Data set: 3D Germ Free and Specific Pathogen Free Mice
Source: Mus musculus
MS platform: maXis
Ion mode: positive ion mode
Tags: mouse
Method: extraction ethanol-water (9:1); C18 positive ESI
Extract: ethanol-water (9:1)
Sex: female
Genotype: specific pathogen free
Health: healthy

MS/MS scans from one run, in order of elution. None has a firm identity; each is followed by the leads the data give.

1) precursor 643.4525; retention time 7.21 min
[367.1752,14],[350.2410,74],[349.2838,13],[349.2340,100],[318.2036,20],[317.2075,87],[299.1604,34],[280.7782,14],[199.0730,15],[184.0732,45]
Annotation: Ranked ion formulas (unconfirmed): C34H63N2O9+ (58% of fragment height).

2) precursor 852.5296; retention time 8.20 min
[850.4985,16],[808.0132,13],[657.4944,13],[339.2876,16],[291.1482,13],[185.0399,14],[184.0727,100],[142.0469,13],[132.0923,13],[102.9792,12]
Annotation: Best ion formula, uncertain: C44H80NNaO11P+. Another ion of the same compound would help confirm this.
Peaks:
102.9792 C4NaO2+
142.0469 C4H9NNaO3+

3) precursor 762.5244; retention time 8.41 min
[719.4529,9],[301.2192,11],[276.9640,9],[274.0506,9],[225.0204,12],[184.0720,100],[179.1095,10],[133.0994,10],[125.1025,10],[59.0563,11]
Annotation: Best ion formula, uncertain: C40H77NO10P+. Likely class: Glycerophospholipids.

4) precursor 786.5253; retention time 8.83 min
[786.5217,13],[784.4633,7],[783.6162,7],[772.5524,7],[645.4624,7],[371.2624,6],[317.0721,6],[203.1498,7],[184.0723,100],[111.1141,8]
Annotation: Best ion formula, uncertain: C42H77NO10P+. Likely class: Glycerophospholipids.
Peaks:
645.4624 C39H66O5P+ (loss of C3H11NO5)
786.5217 C42H77NO10P+ (precursor)

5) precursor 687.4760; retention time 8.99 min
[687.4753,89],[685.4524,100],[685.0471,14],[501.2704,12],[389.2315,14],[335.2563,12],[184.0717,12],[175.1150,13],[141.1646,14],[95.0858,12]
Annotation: Fragments with one fitting formula: 141.1646 C10H21+, 95.0858 C7H11+.

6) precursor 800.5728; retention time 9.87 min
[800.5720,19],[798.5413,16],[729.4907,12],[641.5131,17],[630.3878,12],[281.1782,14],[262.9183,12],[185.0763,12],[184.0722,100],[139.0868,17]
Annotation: Fragments with one fitting formula: 139.0868 C7H11N2O+.
